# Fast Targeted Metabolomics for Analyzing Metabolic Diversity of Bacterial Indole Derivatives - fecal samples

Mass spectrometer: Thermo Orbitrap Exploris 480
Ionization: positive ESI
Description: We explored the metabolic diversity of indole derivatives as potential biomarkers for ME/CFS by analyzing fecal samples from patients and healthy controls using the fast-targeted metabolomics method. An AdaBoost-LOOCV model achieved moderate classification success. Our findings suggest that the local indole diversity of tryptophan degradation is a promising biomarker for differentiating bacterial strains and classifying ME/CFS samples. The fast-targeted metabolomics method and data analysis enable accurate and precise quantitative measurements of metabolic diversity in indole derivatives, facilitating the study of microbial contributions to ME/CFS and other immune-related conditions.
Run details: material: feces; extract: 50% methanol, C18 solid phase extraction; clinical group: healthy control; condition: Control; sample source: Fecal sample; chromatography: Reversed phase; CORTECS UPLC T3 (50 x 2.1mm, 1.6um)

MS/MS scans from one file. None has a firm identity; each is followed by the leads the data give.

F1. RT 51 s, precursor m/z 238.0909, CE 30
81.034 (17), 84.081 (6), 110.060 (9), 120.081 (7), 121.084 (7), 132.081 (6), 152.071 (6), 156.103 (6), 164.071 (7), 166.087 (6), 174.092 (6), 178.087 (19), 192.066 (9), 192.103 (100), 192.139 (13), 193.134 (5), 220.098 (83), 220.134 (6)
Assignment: Tentative composition C11H13N2O4+. The selected precursor is its M+1 isotope peak.

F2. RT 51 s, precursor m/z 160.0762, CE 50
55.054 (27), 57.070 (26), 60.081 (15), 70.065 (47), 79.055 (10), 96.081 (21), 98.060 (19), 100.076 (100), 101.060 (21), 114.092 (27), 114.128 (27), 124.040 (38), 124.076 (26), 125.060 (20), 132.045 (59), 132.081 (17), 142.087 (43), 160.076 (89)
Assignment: Tentative composition C10H10NO+.

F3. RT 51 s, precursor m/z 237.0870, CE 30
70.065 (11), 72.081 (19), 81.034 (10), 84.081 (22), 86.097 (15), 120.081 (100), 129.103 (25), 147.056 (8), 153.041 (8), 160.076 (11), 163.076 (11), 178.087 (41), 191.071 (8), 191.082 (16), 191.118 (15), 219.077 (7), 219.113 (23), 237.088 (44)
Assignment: C11H13N2O4+; most likely C11H12N2O4 as [M+H]+. No structure assigned. Estimated probability 0.79.
Peaks: 237.088: C11H13N2O4+ precursor | 219.077: C11H11N2O3+ (loss of H2O) | 191.082: C10H11N2O2+ (loss of CH2O2) | 178.087: C10H12NO2+ (loss of CHNO2) | 163.076: C10H11O2+ (loss of CH2N2O2) | 160.076: C10H10NO+ (loss of CH3NO3) | 147.056: C8H7N2O+ (loss of C3H6O3) | 120.081: C8H10N+ | 84.081: C5H10N+ | 81.034: C5H5O+ | 70.065: C4H8N+

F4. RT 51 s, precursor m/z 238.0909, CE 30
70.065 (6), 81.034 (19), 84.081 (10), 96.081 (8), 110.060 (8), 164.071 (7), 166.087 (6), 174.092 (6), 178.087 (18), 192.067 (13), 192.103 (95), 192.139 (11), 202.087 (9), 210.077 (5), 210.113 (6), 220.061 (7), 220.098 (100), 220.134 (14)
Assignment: Tentative composition C11H13N2O4+. The selected precursor is its M+1 isotope peak.

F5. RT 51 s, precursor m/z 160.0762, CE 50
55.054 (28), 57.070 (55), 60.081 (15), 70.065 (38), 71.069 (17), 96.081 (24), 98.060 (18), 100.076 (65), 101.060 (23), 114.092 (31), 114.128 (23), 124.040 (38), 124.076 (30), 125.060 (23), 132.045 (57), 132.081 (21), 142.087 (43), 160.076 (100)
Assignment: Tentative composition C10H10NO+.

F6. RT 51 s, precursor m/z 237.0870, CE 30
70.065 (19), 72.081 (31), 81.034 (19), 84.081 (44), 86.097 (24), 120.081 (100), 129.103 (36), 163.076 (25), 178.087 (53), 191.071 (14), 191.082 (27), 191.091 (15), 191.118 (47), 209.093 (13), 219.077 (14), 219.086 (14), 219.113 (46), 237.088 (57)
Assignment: C11H13N2O4+; most likely C11H12N2O4 as [M+H]+. No structure assigned. Estimated probability 0.77.
Peaks: 237.088: C11H13N2O4+ precursor | 219.077: C11H11N2O3+ (loss of H2O) | 209.093: C10H13N2O3+ (loss of CO) | 191.082: C10H11N2O2+ (loss of CH2O2) | 178.087: C10H12NO2+ (loss of CHNO2) | 163.076: C10H11O2+ (loss of CH2N2O2) | 120.081: C8H10N+ | 84.081: C5H10N+ | 81.034: C5H5O+ | 70.065: C4H8N+

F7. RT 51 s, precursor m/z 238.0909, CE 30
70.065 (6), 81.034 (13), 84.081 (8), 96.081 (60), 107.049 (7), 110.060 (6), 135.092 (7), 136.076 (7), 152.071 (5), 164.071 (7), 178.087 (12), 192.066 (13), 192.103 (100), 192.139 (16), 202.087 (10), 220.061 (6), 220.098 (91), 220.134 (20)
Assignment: Tentative composition C11H13N2O4+. The selected precursor is its M+1 isotope peak.

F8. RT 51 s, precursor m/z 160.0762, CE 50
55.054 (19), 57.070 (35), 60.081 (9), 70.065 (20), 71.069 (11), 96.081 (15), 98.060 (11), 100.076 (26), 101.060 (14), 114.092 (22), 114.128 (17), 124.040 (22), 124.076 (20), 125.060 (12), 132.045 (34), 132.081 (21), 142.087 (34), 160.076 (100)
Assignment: Tentative composition C10H10NO+.

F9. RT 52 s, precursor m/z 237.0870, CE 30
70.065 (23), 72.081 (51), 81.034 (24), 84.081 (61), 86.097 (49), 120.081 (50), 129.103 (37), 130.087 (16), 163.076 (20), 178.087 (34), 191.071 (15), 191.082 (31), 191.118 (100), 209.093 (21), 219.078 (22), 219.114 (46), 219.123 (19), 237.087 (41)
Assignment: Tentative composition C11H13N2O4+. A better scan would help confirm this.

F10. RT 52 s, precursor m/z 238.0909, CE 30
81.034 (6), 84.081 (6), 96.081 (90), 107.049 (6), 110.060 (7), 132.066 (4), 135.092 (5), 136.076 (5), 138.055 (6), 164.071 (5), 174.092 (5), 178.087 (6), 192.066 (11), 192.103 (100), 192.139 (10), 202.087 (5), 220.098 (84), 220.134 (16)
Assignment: Tentative composition C11H13N2O4+. The selected precursor is its M+1 isotope peak.

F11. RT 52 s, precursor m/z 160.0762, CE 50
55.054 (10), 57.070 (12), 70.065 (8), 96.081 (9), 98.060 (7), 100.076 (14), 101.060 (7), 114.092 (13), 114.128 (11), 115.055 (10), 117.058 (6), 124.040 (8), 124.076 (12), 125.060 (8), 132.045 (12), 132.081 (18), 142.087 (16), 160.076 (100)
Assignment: Tentative composition C10H10NO+.

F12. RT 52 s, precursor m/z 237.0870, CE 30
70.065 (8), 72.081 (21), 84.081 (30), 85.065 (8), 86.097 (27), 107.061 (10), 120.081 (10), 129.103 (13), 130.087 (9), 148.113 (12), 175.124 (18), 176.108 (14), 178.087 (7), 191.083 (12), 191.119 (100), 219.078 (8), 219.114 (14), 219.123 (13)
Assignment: Tentative composition C11H13N2O4+. A better scan would help confirm this.

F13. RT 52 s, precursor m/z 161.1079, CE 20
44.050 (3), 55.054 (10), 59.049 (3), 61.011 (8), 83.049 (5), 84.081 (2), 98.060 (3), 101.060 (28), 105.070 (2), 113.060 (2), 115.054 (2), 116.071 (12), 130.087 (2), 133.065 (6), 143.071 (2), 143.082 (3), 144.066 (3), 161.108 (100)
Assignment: Tentative composition C10H13N2+. A better scan would help confirm this.

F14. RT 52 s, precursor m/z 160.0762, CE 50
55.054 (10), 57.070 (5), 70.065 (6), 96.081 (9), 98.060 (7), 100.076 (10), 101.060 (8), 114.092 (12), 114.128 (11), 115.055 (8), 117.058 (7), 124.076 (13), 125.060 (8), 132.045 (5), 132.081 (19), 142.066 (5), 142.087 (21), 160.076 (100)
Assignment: Tentative composition C10H10NO+.

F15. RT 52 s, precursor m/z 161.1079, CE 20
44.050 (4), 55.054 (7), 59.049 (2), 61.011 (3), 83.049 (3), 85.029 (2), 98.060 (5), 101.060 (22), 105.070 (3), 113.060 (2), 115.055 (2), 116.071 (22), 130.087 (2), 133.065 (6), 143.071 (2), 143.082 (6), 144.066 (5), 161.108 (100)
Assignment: Tentative composition C10H13N2+. A better scan would help confirm this.

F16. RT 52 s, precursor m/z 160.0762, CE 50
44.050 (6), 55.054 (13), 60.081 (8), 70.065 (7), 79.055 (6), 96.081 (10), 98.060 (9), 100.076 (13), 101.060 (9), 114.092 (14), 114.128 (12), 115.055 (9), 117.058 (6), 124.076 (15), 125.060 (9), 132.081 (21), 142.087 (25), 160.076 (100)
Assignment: Tentative composition C10H10NO+.

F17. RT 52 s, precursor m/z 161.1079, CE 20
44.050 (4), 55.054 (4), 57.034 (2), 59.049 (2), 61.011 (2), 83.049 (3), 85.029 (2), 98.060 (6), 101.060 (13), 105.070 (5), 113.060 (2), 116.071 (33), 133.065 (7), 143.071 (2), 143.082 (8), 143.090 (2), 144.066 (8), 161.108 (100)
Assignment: Tentative composition C10H13N2+. A better scan would help confirm this.

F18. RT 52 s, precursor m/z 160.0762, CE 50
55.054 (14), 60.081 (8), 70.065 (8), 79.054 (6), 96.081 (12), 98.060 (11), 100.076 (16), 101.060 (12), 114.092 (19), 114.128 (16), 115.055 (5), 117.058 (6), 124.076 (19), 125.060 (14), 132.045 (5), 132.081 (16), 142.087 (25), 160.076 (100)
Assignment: Tentative composition C10H10NO+.

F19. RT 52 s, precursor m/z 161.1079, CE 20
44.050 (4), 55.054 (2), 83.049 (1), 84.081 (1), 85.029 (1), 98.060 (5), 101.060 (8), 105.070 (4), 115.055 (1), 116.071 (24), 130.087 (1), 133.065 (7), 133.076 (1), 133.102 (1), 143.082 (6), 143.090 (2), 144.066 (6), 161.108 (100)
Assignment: Tentative composition C10H13N2+. A better scan would help confirm this.

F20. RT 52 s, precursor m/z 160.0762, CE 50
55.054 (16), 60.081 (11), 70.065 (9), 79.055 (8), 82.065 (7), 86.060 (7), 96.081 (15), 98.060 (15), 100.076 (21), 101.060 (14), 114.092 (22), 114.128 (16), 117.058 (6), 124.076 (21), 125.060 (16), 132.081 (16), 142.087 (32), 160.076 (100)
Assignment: Tentative composition C10H10NO+.

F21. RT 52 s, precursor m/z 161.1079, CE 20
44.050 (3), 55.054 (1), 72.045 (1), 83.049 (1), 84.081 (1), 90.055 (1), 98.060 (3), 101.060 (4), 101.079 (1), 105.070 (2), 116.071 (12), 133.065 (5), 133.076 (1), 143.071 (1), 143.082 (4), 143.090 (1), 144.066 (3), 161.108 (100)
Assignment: Tentative composition C10H13N2+. A better scan would help confirm this.

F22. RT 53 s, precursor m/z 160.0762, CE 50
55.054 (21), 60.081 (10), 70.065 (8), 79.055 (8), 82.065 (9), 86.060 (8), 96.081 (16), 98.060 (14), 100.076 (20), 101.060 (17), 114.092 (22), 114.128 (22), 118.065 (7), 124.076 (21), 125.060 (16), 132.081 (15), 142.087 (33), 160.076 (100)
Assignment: Tentative composition C10H10NO+.

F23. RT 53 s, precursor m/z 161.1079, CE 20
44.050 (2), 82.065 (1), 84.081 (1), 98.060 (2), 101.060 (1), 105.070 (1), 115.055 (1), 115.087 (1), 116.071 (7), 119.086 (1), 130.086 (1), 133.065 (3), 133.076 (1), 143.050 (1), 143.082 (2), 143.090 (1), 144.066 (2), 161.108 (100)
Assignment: Tentative composition C10H13N2+. A better scan would help confirm this.

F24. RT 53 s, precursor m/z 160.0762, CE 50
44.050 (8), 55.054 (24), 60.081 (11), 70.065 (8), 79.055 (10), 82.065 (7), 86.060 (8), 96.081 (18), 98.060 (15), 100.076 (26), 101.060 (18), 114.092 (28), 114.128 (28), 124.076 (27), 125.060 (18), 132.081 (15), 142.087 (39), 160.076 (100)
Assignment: Tentative composition C10H10NO+.

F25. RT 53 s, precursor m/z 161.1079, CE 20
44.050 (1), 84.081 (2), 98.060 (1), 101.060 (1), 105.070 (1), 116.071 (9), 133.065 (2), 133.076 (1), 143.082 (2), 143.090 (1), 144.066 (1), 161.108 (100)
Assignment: Tentative composition C10H13N2+. A better scan would help confirm this.
